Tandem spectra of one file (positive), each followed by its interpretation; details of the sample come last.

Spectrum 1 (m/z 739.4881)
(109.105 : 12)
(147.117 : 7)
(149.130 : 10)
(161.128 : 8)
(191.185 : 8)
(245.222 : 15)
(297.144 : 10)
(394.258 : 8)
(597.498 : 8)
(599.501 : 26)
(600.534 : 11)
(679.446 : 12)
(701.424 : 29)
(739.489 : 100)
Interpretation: Small ions: 147.117 C11H15+. RT = 584 s

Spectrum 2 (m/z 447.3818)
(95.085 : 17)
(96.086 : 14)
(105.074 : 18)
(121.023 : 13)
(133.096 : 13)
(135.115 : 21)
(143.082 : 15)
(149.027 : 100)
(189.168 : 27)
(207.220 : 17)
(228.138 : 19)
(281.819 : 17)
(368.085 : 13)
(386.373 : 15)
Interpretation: Ion formula probably C29H51O3+. Much of the strong signal is not assigned to this ion. RT = 554 s

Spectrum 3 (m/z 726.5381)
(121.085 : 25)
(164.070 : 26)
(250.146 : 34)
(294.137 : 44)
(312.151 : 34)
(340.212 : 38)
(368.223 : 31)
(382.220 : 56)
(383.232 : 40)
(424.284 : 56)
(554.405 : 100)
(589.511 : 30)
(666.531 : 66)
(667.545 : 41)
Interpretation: Small ions: 121.085 C5H13O3+. Formula candidates: C41H77NO7P+, score 0.25; C39H78NNaO7P+, score 0.24. RT = 565 s

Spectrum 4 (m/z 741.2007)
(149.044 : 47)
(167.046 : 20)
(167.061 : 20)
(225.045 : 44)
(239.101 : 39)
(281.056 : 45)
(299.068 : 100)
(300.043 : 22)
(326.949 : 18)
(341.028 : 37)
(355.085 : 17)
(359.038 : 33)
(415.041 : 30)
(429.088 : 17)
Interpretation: Formula candidates: C31H37N2O19+, score 0.11. RT = 546 s

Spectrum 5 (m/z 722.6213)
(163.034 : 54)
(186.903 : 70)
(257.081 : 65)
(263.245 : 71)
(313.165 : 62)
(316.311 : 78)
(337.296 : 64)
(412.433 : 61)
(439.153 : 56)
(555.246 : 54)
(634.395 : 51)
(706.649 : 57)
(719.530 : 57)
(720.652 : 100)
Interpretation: The ion is C42H85NNaO6+. This ion alone may not settle the call. RT = 697 s

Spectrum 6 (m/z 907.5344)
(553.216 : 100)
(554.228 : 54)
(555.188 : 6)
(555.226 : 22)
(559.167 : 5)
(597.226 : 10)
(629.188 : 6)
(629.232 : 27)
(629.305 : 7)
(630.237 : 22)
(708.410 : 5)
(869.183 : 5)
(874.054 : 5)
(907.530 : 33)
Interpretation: Ion formula probably C55H72N4NaO6+. RT = 688 s.
Possible structures for C55H72N4O6 [M+Na]+ (probability): 12% Pheophytin-b, C=Cc1c(C)c2cc3nc(c4c5[nH]c(cc6nc(cc1[nH]2)C(C=O)=C6CC)c(C)c5C(=O)C4C(=O)OC)C(CCC(=O)OCC=C(C)CCCC(C)CCCC(C)CCCC(C)C)C3C; 88% not listed
Assigned peaks: 907.530: C55H72N4NaO6+ (precursor); 553.216: C36H29N2O4+

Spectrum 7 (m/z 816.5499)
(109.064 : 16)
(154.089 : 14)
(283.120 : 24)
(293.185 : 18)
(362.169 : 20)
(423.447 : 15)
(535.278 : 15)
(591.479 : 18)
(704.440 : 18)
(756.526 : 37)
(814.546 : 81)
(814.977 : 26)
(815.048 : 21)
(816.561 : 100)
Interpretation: Mass differences fit C2H4O2 to 756.526. RT = 553 s

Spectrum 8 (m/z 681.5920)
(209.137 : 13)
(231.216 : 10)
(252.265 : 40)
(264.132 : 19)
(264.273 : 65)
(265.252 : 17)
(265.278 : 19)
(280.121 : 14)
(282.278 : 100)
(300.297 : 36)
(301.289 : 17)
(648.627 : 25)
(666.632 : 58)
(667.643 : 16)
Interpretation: Unassigned. RT = 572 s

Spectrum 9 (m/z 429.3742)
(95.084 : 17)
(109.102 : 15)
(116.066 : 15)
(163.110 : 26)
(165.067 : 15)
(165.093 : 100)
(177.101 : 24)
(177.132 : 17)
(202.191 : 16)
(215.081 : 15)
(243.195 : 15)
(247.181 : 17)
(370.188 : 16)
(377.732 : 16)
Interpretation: Ion formula probably C29H49O2+. This scan alone may not settle the call. Much of the strong signal is not assigned to this ion. RT = 551 s

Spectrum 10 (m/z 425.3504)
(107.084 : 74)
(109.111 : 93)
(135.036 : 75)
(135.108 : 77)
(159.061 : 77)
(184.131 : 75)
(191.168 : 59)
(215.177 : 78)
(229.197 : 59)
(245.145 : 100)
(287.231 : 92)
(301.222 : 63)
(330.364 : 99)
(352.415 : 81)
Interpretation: Ion formula probably C26H46N2NaO+. RT = 521 s

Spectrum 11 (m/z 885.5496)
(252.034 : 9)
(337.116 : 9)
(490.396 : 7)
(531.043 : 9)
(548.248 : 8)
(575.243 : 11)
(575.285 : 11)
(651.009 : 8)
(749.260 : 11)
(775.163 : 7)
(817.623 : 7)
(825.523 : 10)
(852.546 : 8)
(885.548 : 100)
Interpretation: Ion formula probably C55H73N4O6+. This ion alone may not settle the call. RT = 674 s

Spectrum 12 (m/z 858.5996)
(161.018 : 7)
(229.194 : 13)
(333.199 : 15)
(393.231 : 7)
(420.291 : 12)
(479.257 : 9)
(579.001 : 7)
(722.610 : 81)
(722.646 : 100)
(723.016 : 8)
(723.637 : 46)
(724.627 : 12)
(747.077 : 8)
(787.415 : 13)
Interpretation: Tentatively the lipid PC 42:8 (C50H84NO8P, [M+H]+). RT = 696 s.
Assigned peaks: 724.627: C47H82NO4+; 722.646: C48H84NO3+; 722.610: C47H80NO4+; 479.257: C26H40O6P+; 420.291: C28H38NO2+; 229.194: C17H25+

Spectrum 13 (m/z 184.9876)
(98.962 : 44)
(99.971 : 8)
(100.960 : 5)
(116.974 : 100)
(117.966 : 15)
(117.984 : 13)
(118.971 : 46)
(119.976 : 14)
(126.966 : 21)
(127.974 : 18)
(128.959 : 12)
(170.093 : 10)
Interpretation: Reads as inorganic or metal-containing ion. RT = 694 s

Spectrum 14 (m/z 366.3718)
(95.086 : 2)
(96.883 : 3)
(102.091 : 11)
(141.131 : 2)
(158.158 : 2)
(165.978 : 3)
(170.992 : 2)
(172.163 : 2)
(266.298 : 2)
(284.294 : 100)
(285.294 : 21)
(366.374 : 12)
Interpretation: Tentatively the lipid FA 24:1 amide (C24H47NO, [M+H]+). This scan alone may not settle the call. RT = 531 s.
Assigned peaks: 366.374: C24H48NO+ (precursor); 284.294: C18H38NO+; 102.091: C5H12NO+

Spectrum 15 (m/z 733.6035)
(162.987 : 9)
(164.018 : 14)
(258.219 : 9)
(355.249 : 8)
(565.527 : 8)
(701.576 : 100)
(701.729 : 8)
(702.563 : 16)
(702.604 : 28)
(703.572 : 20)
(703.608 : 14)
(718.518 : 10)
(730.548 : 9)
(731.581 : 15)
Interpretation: Mass differences fit CH5N to 702.563, CH4O to 701.576. RT = 636 s

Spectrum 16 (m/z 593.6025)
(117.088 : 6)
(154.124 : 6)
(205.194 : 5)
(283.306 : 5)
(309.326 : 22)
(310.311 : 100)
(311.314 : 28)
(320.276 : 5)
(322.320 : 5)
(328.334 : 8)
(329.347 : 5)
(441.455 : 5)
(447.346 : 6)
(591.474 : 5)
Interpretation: Ion formula probably C38H77N2O2+. This scan alone may not settle the call. RT = 575 s.
Possible structures for C38H76N2O2 [M+H]+ (probability): 27% CCCCCCCCCCCCCCCCCC(=O)NCCNC(=O)CCCCCCCCCCCCCCCCC; 73% not listed
Assigned peaks: 310.311: C20H40NO+; 309.326: C20H41N2+; 205.194: C15H25+; 154.124: C9H16NO+

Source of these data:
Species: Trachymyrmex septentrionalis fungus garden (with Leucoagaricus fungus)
Acquired on: maXis
Run details: material: fungus garden; extract: dichloromethane-methanol 2:1; latitude and longitude as deposited: 34.68 N, 78.60 W; method: UPLC C18 reversed phase, maXis Q-TOF, ESI positive; health: healthy; setting: North Carolina (colony collection site)
Project: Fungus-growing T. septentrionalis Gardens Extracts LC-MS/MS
Tags: Trachymyrmex septentrionalis
Repository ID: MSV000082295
